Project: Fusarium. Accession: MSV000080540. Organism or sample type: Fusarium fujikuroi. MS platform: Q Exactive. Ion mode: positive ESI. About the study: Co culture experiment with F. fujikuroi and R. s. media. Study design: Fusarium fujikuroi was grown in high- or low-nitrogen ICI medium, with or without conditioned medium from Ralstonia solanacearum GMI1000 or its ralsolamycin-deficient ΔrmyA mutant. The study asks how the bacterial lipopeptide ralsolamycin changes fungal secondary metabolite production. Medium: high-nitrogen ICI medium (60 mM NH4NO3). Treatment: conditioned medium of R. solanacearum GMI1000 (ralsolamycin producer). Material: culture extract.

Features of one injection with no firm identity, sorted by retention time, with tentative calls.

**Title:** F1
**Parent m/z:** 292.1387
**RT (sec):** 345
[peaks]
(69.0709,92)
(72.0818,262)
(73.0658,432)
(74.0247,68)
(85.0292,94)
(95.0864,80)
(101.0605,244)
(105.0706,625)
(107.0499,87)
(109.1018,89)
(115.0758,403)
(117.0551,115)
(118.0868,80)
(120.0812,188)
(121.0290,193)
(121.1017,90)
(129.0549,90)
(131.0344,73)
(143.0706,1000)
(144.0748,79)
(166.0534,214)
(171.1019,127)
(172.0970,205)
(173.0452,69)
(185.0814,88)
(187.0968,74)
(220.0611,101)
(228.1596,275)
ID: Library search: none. No confident formula. Fragments with one fitting formula: 173.0452 C7H9O5+, 131.0344 C5H7O4+, 129.0549 C6H9O3+, 121.1017 C9H13+, 120.0812 C8H10N+, 118.0868 C5H12NO2+, 117.0551 C5H9O3+, 115.0758 C6H11O2+, 109.1018 C8H13+, 107.0499 C7H7O+, 105.0706 C8H9+, 101.0605 C5H9O2+, 95.0864 C7H11+, 85.0292 C4H5O2+. Commonly read as 120.0812 (phenylalanine immonium), though other structures fit.

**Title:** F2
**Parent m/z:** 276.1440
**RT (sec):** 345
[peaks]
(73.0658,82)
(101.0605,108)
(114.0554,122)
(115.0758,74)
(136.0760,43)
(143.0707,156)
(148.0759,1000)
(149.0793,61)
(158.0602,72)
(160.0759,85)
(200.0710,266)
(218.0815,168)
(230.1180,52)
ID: Best ion formula, uncertain: C12H22NO6+. This ion alone may not settle the call. Estimated probability 0.88.
Annotated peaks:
160.0759: C10H10NO+
158.0602: C10H8NO+
148.0759: C9H10NO+
136.0760: C8H10NO+
115.0758: C6H11O2+
114.0554: C5H8NO2+
101.0605: C5H9O2+
73.0658: C4H9O+

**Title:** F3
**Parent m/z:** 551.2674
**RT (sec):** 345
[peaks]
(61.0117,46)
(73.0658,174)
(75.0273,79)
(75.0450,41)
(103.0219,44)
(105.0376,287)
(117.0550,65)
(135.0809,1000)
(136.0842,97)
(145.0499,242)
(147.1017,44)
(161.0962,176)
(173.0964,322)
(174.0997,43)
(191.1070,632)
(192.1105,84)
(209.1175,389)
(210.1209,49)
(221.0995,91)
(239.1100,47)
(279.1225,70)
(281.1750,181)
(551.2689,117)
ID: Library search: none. Candidate ion formulas, none certain: C29H43O8S+, score 0.18. Fragments with one fitting formula: 135.0809 C9H11O+, 117.0550 C5H9O3+.

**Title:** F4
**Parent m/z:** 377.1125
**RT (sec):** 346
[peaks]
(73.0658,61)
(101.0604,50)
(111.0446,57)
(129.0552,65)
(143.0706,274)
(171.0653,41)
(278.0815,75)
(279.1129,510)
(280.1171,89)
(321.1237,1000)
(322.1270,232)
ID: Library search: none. Candidate ion formulas, none certain: C21H17N2O5+, score 0.43. Fragments with one fitting formula: 129.0552 C6H9O3+, 111.0446 C6H7O2+, 101.0604 C5H9O2+.

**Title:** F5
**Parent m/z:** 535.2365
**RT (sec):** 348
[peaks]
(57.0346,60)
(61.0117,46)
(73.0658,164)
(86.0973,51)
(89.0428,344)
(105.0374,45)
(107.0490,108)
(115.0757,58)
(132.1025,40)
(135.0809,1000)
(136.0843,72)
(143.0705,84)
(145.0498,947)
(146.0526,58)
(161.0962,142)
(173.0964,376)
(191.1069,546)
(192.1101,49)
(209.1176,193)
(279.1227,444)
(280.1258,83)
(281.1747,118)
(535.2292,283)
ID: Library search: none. No confident formula. Fragments with one fitting formula: 135.0809 C9H11O+, 115.0757 C6H11O2+, 86.0973 C5H12N+.

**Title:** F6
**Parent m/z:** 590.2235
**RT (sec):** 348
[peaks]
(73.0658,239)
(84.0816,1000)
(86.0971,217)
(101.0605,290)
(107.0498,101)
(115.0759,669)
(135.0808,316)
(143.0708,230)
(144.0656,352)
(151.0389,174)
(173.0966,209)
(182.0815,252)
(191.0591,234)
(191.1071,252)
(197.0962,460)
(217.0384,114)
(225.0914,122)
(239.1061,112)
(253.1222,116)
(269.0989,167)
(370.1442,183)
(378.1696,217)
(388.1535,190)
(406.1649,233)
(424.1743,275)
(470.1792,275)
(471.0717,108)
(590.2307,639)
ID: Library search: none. Candidate ion formulas, none certain: C29H36NO12+, score 0.68. If C29H36NO12+: assigned ions: 406.1649 C24H24NO5+, 378.1696 C23H24NO4+, 253.1222 C17H17O2+, 225.0914 C15H13O2+, 197.0962 C14H13O+, 191.1071 C12H15O2+, 182.0815 C9H12NO3+, 173.0966 C12H13O+, 151.0389 C8H7O3+, 144.0656 C6H10NO3+, 135.0808 C9H11O+, 115.0759 C6H11O2+, 107.0498 C7H7O+, 101.0605 C5H9O2+, 86.0971 C5H12N+, 84.0816 C5H10N+, 73.0658 C4H9O+.

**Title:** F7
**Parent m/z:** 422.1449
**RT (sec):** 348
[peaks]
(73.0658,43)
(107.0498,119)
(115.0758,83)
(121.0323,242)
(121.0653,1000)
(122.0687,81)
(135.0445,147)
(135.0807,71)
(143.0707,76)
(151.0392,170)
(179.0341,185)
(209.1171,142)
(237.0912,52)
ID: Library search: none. No confident formula. Fragments with one fitting formula: 135.0807 C9H11O+, 121.0653 C8H9O+, 115.0758 C6H11O2+, 107.0498 C7H7O+.

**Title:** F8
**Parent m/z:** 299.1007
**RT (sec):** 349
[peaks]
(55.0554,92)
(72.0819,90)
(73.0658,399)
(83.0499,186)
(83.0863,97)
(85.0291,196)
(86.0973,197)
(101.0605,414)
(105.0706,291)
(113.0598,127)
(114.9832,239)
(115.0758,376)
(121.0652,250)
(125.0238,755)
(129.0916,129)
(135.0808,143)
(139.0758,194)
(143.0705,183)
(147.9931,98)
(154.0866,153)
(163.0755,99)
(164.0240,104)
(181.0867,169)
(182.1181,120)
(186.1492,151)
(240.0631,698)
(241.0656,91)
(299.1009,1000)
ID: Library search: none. No confident formula. Fragments with one fitting formula: 154.0866 C8H12NO2+, 135.0808 C9H11O+, 129.0916 C7H13O2+, 125.0238 C6H5O3+, 121.0652 C8H9O+, 115.0758 C6H11O2+, 113.0598 C6H9O2+, 105.0706 C8H9+, 101.0605 C5H9O2+, 86.0973 C5H12N+, 85.0291 C4H5O2+, 83.0863 C6H11+, 83.0499 C5H7O+. Commonly read as 86.0973 (leucine or isoleucine immonium), though other structures fit.

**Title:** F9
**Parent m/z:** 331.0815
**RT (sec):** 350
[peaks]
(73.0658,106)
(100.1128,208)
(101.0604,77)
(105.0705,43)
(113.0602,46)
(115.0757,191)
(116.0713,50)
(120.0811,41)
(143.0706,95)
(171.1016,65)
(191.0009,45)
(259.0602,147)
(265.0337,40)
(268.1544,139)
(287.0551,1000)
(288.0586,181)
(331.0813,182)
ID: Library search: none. No confident formula. Fragments with one fitting formula: 116.0713 C5H10NO2+, 115.0757 C6H11O2+, 101.0604 C5H9O2+, 100.1128 C6H14N+.

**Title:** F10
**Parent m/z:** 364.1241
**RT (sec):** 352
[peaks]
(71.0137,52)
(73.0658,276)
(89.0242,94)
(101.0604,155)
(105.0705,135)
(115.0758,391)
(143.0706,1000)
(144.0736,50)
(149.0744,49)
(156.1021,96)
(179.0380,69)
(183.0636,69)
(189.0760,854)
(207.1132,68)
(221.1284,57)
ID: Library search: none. Candidate ion formulas, none certain: C14H22NO10+, score 0.69. If C14H22NO10+: peaks explained: 189.0760 C8H13O5+, 156.1021 C8H14NO2+, 115.0758 C6H11O2+, 105.0705 C8H9+, 101.0604 C5H9O2+, 89.0242 C3H5O3+, 73.0658 C4H9O+, 71.0137 C3H3O2+.

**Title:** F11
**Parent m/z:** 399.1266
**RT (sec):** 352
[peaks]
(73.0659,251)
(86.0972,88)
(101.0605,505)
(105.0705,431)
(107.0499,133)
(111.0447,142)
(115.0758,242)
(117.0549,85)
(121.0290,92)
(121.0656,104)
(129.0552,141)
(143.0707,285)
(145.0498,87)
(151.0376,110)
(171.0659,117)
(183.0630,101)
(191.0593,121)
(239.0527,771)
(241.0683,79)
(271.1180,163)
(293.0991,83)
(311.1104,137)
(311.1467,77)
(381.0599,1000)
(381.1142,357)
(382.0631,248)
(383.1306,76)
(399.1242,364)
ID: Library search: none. No confident formula. Fragments with one fitting formula: 171.0659 C8H11O4+, 129.0552 C6H9O3+, 121.0656 C8H9O+, 117.0549 C5H9O3+, 115.0758 C6H11O2+, 111.0447 C6H7O2+, 107.0499 C7H7O+, 105.0705 C8H9+, 101.0605 C5H9O2+, 86.0972 C5H12N+.

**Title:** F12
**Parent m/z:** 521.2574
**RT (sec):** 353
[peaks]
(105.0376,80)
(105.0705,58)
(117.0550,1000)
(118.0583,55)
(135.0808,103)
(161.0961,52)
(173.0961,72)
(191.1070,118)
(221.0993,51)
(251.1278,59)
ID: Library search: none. Candidate ion formulas, none certain: C28H41O7S+, score 0.22. Fragments with one fitting formula: 135.0808 C9H11O+, 117.0550 C5H9O3+, 105.0705 C8H9+.

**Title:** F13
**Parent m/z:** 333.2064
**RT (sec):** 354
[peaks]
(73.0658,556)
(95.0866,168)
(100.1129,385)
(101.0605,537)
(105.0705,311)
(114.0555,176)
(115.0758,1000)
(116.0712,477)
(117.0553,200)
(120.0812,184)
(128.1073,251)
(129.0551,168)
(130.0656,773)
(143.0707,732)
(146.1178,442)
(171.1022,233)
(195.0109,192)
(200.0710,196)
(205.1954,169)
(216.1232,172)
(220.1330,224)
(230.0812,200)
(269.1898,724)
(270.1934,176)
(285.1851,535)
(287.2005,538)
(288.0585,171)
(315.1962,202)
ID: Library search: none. No confident formula. Neutral losses: H2O to 315.1962. Fragments with one fitting formula: 171.1022 C9H15O3+, 130.0656 C9H8N+, 129.0551 C6H9O3+, 128.1073 C7H14NO+, 120.0812 C8H10N+, 117.0553 C5H9O3+, 116.0712 C5H10NO2+, 115.0758 C6H11O2+, 114.0555 C5H8NO2+, 105.0705 C8H9+, 101.0605 C5H9O2+, 100.1129 C6H14N+. Commonly read as 130.0656 (indole methylene), 120.0812 (phenylalanine immonium), though other structures fit.

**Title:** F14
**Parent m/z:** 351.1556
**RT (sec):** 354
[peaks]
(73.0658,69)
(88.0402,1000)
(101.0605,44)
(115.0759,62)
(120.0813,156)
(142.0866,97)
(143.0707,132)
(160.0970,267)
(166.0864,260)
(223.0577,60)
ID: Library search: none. Candidate ion formulas, none certain: C17H23N2O6+, score 0.16. Fragments with one fitting formula: 142.0866 C7H12NO2+, 120.0813 C8H10N+, 115.0759 C6H11O2+, 88.0402 C3H6NO2+. Commonly read as 120.0813 (phenylalanine immonium), though other structures fit.

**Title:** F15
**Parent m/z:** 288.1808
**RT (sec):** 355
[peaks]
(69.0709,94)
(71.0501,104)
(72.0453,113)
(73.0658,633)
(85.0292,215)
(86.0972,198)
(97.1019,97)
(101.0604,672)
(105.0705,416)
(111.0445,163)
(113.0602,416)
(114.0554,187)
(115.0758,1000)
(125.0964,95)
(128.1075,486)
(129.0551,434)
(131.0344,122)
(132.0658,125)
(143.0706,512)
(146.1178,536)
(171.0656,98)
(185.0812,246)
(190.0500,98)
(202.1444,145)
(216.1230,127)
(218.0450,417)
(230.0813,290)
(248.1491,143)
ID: Ion C14H26NO5+, likely [M+H]+ of C14H25NO5; structure open. Estimated probability 0.80.
Annotated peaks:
248.1491: C11H22NO5+
216.1230: C10H18NO4+
202.1444: C10H20NO3+
185.0812: C9H13O4+
171.0656: C8H11O4+
146.1178: C7H16NO2+
132.0658: C5H10NO3+
131.0344: C5H7O4+
129.0551: C6H9O3+
128.1075: C7H14NO+
125.0964: C8H13O+
115.0758: C6H11O2+
114.0554: C5H8NO2+
113.0602: C6H9O2+
111.0445: C6H7O2+
105.0705: C8H9+
101.0604: C5H9O2+
97.1019: C7H13+
86.0972: C5H12N+
85.0292: C4H5O2+
73.0658: C4H9O+
72.0453: C3H6NO+
71.0501: C4H7O+
69.0709: C5H9+

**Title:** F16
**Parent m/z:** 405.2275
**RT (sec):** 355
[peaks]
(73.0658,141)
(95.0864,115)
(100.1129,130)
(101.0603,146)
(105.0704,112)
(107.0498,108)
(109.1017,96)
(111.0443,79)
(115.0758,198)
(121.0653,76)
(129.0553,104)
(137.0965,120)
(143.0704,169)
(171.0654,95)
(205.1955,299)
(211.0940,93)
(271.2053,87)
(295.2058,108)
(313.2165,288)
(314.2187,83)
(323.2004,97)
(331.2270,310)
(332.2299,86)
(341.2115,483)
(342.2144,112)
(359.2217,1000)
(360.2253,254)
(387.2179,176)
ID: Ion C23H33O6+, likely [M+H]+ of C23H32O6; structure open. This scan alone may not settle the call. Estimated probability 0.77.
Annotated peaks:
387.2179: C23H31O5+
359.2217: C22H31O4+
341.2115: C22H29O3+
331.2270: C21H31O3+
323.2004: C22H27O2+
313.2165: C21H29O2+
295.2058: C21H27O+
205.1955: C15H25+
171.0654: C8H11O4+
137.0965: C9H13O+
129.0553: C6H9O3+
121.0653: C8H9O+
115.0758: C6H11O2+
111.0443: C6H7O2+
109.1017: C8H13+
107.0498: C7H7O+
105.0704: C8H9+
101.0603: C5H9O2+
95.0864: C7H11+
73.0658: C4H9O+

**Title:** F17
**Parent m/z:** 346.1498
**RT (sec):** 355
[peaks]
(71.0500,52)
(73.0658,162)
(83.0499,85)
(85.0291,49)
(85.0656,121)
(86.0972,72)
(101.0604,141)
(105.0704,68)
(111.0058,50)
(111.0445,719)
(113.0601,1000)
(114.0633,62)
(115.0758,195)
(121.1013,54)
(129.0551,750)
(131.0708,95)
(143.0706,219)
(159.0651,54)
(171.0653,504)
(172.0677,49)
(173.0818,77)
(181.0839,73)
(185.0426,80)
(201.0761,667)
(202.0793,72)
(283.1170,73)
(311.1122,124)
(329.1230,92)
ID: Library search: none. Candidate ion formulas, none certain: C15H24NO8+, score 0.87. If C15H24NO8+: fragment formulas: 329.1230 C15H21O8+, 311.1122 C15H19O7+, 201.0761 C9H13O5+, 173.0818 C8H13O4+, 171.0653 C8H11O4+, 159.0651 C7H11O4+, 131.0708 C6H11O3+, 129.0551 C6H9O3+, 121.1013 C9H13+, 115.0758 C6H11O2+, 113.0601 C6H9O2+, 111.0445 C6H7O2+, 105.0704 C8H9+, 101.0604 C5H9O2+, 85.0656 C5H9O+, 85.0291 C4H5O2+, 83.0499 C5H7O+, 73.0658 C4H9O+, 71.0500 C4H7O+.

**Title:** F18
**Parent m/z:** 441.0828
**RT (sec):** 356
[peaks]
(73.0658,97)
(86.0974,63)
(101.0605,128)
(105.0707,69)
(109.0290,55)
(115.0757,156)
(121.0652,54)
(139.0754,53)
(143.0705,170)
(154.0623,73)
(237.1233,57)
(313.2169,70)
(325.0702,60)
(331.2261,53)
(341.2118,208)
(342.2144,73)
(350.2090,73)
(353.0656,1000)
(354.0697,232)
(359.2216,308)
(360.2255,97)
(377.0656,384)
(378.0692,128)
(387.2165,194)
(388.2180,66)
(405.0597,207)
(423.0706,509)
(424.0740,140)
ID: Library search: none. Candidate ion formulas, none certain: C22H17O10+, score 0.65. If C22H17O10+: peaks explained: 423.0706 C22H15O9+, 377.0656 C21H13O7+, 353.0656 C19H13O7+, 121.0652 C8H9O+, 109.0290 C6H5O2+, 105.0707 C8H9+.

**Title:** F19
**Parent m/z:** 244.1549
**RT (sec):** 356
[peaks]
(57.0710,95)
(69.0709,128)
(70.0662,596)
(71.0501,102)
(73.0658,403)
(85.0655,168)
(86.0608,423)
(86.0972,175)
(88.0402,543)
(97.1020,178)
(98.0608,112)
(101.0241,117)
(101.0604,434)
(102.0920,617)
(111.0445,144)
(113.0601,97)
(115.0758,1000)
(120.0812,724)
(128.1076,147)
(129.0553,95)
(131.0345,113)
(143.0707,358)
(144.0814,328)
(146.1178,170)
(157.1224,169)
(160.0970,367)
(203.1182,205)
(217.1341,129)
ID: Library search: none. Candidate ion formulas, none certain: C12H22NO4+, score 0.34. Fragments with one fitting formula: 146.1178 C7H16NO2+, 131.0345 C5H7O4+, 129.0553 C6H9O3+, 128.1076 C7H14NO+, 115.0758 C6H11O2+, 113.0601 C6H9O2+, 111.0445 C6H7O2+, 102.0920 C5H12NO+, 101.0604 C5H9O2+, 101.0241 C4H5O3+, 98.0608 C5H8NO+, 97.1020 C7H13+, 88.0402 C3H6NO2+, 86.0972 C5H12N+, 86.0608 C4H8NO+, 85.0655 C5H9O+. Commonly read as 86.0972 (leucine or isoleucine immonium), though other structures fit.
